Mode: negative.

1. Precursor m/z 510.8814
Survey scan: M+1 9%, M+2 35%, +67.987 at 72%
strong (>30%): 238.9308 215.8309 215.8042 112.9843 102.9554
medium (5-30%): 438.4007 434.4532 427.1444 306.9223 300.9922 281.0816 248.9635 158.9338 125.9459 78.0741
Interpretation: Reads as inorganic or metal-containing ion. Confidence 0.65. RT 7.9 min. CE 40.

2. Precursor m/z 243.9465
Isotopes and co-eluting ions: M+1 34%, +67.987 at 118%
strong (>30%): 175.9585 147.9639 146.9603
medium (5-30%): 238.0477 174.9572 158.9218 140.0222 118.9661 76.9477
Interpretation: Reads as inorganic or metal-containing ion. Confidence 0.80. RT 7.8 min. CE 40.

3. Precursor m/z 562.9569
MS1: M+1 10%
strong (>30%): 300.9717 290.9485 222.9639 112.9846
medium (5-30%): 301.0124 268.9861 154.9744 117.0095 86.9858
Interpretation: Reads as inorganic or metal-containing ion. Confidence 0.80. RT 7.8 min. CE 40.

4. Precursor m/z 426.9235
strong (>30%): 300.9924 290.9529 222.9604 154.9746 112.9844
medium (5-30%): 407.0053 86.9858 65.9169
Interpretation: Reads as inorganic or metal-containing ion. Confidence 0.80. The spectrum may be mixed. RT 7.8 min. CE 40.

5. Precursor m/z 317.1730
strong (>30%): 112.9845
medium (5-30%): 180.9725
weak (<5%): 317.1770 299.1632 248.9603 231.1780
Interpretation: Ranked ion formulas (unconfirmed): C15H29N2OS2- 0.57. The first would be C15H30N2OS2 as [M-H]-. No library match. The spectrum may be mixed. RT 7.8 min. CE 40.

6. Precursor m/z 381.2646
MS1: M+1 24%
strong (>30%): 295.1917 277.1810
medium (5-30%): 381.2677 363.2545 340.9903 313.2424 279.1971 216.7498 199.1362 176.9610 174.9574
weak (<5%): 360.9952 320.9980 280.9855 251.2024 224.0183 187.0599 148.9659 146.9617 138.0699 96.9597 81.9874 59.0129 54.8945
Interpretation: Composition C22H37O5-; not identified further. This scan alone may not settle the call. RT 7.9 min. CE 40.

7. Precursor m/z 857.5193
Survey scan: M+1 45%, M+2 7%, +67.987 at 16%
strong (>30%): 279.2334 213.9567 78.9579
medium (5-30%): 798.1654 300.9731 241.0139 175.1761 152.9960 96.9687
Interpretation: Best ion formula, uncertain: C45H78O13P-. RT 7.8 min. CE 40.

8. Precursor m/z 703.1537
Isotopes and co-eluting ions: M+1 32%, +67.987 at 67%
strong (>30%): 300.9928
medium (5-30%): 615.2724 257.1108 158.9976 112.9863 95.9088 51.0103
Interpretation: Ranked ion formulas (unconfirmed): C40H26F3N2O5S- 0.11. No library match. RT 7.9 min. CE 40.

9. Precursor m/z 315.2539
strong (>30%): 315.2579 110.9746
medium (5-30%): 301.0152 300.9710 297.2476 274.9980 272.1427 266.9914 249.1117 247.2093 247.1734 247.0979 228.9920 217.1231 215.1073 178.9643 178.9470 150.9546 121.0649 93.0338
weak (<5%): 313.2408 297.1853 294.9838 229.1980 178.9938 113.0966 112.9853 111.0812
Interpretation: Best ion formula, uncertain: C18H35O4-. The spectrum may be mixed. RT 7.8 min. CE 40.

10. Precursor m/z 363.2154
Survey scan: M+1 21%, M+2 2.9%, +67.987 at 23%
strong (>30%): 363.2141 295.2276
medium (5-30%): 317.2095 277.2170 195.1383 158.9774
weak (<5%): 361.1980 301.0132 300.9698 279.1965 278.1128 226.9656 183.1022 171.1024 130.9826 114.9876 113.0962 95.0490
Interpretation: Composition C19H32NaO5-; not identified further. Another ion of the same compound would help confirm this. RT 7.9 min. CE 40.

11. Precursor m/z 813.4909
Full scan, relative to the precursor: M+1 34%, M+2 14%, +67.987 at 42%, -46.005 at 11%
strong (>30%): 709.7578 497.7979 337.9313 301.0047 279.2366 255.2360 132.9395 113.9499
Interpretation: Best ion formula, uncertain: C43H74O12P-. Another ion of the same compound would help confirm this. Some main peaks are unassigned, so the spectrum may be mixed. RT 7.8 min. CE 40.

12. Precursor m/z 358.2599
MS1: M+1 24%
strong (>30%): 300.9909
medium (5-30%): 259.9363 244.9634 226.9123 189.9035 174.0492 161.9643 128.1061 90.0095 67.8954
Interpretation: Best ion formula, uncertain: C19H36NO5-. Some main peaks are unassigned, so the spectrum may be mixed. RT 7.8 min. CE 40.

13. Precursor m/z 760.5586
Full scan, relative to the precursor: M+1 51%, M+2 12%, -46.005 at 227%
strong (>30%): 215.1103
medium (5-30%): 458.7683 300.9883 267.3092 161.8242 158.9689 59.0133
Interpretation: Composition C41H78NO11-; not identified further. Another ion of the same compound would help confirm this. Some main peaks are unassigned, so the spectrum may be mixed. RT 7.9 min. CE 40.

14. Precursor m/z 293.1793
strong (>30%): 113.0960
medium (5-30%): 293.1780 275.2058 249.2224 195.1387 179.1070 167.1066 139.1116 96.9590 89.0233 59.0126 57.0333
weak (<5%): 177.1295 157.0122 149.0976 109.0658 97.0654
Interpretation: Ranked ion formulas (unconfirmed): C14H29O4S- 0.32. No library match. The spectrum may be mixed. RT 7.8 min. CE 40.

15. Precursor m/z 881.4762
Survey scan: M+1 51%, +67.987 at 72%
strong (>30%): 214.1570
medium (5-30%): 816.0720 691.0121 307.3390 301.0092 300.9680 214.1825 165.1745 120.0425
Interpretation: Best ion formula, uncertain: C44H73F3O12P-. Another ion of the same compound would help confirm this. RT 7.9 min. CE 40.

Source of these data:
Source: Triticum aestivum
Mass spectrometer: Thermo Q Exactive HF-X Orbitrap
Extract: 80% methanol
Method: negative polarity, C18
Strain: Zhengmai 7698
Material: grain
Sample metadata: chromatography: Reversed phase; Thermo Hypersil GOLD C18 (100 x 2.1mm, 1.9um); cultivar: ZM7698
Dataset: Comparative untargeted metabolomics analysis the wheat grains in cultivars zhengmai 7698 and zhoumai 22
